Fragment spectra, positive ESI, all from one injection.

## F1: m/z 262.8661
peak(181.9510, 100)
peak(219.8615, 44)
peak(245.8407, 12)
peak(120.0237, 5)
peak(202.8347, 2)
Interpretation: Likely inorganic or metal-containing ion. Retention time: 848 s.

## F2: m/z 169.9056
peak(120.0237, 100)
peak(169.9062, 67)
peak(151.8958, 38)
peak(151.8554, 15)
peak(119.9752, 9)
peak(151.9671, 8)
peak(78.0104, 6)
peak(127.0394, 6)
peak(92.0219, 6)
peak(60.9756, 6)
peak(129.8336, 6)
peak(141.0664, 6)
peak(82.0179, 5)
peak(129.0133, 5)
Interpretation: Likely inorganic or metal-containing ion. Retention time: 857 s.

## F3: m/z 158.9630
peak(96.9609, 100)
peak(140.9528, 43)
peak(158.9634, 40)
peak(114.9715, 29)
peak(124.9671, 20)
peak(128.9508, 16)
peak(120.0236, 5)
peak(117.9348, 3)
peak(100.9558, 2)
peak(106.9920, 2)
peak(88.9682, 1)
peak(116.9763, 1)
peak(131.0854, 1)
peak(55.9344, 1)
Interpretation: Likely inorganic or metal-containing ion. Retention time: 867 s.

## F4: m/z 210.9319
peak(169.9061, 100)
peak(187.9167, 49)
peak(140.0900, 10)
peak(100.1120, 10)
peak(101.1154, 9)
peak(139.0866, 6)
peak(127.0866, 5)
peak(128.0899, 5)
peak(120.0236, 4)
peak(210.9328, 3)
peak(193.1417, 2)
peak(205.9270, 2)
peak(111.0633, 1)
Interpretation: Likely inorganic or metal-containing ion. Retention time: 877 s.

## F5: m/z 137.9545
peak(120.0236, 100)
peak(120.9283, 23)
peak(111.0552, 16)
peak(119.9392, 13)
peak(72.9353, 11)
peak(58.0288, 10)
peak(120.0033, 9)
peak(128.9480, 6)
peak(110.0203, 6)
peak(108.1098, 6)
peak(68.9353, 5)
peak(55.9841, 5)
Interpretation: Best ion formula, uncertain: C2H5BrNO+. Some main peaks are unassigned, so the spectrum may be mixed. Retention time: 886 s.

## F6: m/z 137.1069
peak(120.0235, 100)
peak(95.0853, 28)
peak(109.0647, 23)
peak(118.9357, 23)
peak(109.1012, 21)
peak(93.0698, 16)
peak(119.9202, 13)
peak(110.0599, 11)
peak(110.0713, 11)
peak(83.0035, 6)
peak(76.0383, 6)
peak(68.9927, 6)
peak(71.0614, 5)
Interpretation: Best ion formula, uncertain: C8H13N2+. Some main peaks are unassigned, so the spectrum may be mixed. Retention time: 894 s.

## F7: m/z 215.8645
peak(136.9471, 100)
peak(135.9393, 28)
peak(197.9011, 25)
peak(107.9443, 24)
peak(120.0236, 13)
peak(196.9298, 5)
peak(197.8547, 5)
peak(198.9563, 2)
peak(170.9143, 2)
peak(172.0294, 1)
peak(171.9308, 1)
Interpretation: Likely inorganic or metal-containing ion. Retention time: 897 s.

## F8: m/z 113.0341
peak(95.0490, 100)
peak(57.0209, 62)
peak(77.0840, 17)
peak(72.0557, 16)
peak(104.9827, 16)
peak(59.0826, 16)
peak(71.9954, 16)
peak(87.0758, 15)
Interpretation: Best ion formula, uncertain: C4H5N2O2+. Some main peaks are unassigned, so the spectrum may be mixed. Retention time: 902 s.

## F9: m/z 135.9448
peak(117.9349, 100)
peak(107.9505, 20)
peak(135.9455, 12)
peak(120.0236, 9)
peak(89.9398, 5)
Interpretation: Likely inorganic or metal-containing ion. Retention time: 907 s.

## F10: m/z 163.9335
peak(146.9078, 100) = C3BrO2+ (NH3 lost)
peak(120.0237, 35)
peak(145.9299, 24)
peak(95.9443, 4)
peak(135.9458, 3)
peak(121.0647, 2)
peak(145.0652, 2)
peak(120.9285, 2)
peak(122.0687, 1)
peak(120.9655, 1)
peak(146.8267, 1)
peak(83.0439, 1)
peak(73.9526, 1)
peak(141.0517, 1)
Interpretation: Best ion formula, uncertain: C3H3BrNO2+. Retention time: 909 s.

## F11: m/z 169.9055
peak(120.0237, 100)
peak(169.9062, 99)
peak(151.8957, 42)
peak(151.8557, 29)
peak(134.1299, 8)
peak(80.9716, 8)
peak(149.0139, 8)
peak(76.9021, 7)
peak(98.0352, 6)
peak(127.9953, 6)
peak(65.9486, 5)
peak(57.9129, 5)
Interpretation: Likely inorganic or metal-containing ion. Retention time: 919 s.

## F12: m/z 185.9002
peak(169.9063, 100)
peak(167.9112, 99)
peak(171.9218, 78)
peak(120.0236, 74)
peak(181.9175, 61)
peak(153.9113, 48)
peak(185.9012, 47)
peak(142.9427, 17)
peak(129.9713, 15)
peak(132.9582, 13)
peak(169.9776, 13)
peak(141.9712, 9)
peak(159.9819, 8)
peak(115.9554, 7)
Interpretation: Likely inorganic or metal-containing ion. Retention time: 923 s.

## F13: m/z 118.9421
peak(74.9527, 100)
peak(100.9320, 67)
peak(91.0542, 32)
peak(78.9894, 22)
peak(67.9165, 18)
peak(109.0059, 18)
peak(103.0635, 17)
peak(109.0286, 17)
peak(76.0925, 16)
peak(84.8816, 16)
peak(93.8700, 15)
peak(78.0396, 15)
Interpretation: Precursor loses H2O to 100.9320, CO2 to 74.9527. No formula scored well. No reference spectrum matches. Retention time: 925 s.

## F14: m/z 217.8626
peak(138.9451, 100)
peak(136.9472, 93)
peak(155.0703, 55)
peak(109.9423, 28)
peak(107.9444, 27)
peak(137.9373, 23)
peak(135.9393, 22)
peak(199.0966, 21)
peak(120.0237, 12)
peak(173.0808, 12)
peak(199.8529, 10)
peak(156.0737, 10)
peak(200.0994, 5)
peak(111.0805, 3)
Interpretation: Likely inorganic or metal-containing ion. Retention time: 959 s.

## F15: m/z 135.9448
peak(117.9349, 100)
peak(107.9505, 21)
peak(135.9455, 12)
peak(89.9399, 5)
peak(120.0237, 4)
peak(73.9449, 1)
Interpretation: Likely inorganic or metal-containing ion. Retention time: 972 s.

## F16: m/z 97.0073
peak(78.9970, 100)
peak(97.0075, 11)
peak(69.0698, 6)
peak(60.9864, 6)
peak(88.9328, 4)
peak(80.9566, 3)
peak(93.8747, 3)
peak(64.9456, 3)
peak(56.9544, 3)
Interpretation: Precursor loses H2O to 78.9970. No formula scored well. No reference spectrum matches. Retention time: 980 s.

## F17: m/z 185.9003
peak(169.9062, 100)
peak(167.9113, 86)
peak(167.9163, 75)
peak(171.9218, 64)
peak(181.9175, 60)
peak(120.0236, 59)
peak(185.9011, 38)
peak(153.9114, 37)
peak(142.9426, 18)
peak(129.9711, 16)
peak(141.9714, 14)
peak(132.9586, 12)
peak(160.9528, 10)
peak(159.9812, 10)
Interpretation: Likely inorganic or metal-containing ion. Retention time: 988 s.

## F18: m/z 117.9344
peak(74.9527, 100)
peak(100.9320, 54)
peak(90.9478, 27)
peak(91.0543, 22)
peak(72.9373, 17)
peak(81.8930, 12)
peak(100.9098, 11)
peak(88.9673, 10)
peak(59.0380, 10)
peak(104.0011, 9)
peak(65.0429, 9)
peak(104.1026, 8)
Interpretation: Likely inorganic or metal-containing ion. Retention time: 998 s.

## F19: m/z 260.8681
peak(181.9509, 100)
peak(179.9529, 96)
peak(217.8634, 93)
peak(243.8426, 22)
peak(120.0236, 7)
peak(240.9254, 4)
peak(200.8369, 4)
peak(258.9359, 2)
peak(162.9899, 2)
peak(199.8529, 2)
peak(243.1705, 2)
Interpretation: Likely inorganic or metal-containing ion. Retention time: 1002 s.

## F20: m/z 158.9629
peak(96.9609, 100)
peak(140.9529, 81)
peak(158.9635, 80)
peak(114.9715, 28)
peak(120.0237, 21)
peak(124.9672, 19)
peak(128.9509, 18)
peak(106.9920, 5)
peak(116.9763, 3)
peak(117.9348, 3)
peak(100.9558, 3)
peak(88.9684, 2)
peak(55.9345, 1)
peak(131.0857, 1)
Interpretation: Likely inorganic or metal-containing ion. Retention time: 1027 s.

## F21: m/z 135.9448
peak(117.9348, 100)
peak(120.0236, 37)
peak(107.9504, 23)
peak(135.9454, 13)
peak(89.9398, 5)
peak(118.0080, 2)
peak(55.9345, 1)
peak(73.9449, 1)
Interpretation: Likely inorganic or metal-containing ion. Retention time: 1033 s.

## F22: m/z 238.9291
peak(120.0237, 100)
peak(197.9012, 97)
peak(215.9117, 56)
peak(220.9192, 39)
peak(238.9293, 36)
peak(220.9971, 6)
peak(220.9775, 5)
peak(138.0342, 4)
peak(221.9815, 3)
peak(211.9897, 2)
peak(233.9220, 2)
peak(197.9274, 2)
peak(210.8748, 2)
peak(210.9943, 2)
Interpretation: Likely inorganic or metal-containing ion. Retention time: 1039 s.

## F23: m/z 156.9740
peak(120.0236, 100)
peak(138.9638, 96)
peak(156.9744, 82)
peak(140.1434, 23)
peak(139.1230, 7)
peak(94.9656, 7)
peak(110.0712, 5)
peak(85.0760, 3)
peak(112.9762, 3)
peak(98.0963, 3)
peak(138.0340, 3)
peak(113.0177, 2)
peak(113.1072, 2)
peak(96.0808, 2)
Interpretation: Precursor loses H2O to 138.9638. No formula scored well. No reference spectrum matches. Retention time: 1040 s.

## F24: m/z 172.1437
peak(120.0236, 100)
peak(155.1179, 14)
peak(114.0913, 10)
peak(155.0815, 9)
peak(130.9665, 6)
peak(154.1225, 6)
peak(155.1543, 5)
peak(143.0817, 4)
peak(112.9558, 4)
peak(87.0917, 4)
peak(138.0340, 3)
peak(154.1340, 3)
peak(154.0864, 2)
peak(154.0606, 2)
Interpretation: The ion is C8H18N3O+. Some main peaks are unassigned, so the spectrum may be mixed. Retention time: 1043 s.

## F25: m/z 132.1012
peak(88.0756, 100) = C4H10NO+ (C2H4O lost)
peak(120.0236, 27)
peak(114.0914, 18) = C6H12NO+ (H2O lost)
peak(72.0807, 1)
peak(115.0501, 1)
peak(115.1232, 1)
Interpretation: C6H14NO2+; most likely C6H13NO2 as [M+H]+. No structure assigned. Retention time: 1051 s.
Structure candidates for C6H13NO2 [M+H]+, most likely first: 4-(2-Hydroxyethyl)morpholine, OCCN1CCOCC1 (0.21); something else (0.79)

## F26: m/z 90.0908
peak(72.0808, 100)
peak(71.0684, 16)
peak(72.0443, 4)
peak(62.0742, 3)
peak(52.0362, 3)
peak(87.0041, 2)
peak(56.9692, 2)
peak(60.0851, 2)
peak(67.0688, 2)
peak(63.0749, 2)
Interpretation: Precursor loses H2O to 72.0808. Tentative formulas, best first: C4H12NO+ 0.60. The first would be C4H11NO as [M+H]+. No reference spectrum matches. Retention time: 1058 s.

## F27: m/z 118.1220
peak(100.1121, 100) = C6H14N+ (H2O lost)
peak(101.1154, 12)
peak(99.0998, 2)
peak(72.0807, 2)
peak(74.0965, 2)
peak(98.0966, 1)
peak(88.0173, 1)
Interpretation: Tentatively N,N-Diethylethanolamine, CCN(CC)CCO or a related isomer (C6H15NO, [M+H]+). Retention time: 1063 s.
Structure candidates for C6H15NO [M+H]+, most likely first: N,N-Diethylethanolamine, CCN(CC)CCO (0.30); something else (0.70)

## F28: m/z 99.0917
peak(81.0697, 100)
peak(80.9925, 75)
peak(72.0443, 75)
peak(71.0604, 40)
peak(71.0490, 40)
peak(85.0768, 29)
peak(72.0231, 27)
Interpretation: Best ion formula, uncertain: C5H11N2+. Some main peaks are unassigned, so the spectrum may be mixed. Retention time: 1068 s.

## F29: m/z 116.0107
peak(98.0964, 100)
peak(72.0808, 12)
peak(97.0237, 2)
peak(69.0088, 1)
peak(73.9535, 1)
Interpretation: No formula scored well. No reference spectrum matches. Retention time: 1073 s.

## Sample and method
Source given for the study: environmental samples
MS platform: LTQ Orbitrap Velos Pro
Material: stream water
Time: day 28
Health: hydraulic fracturing unimpacted
Setting: East Elk stream
Microcosm type: biotic
Treatment: DBNPA biocide
Title: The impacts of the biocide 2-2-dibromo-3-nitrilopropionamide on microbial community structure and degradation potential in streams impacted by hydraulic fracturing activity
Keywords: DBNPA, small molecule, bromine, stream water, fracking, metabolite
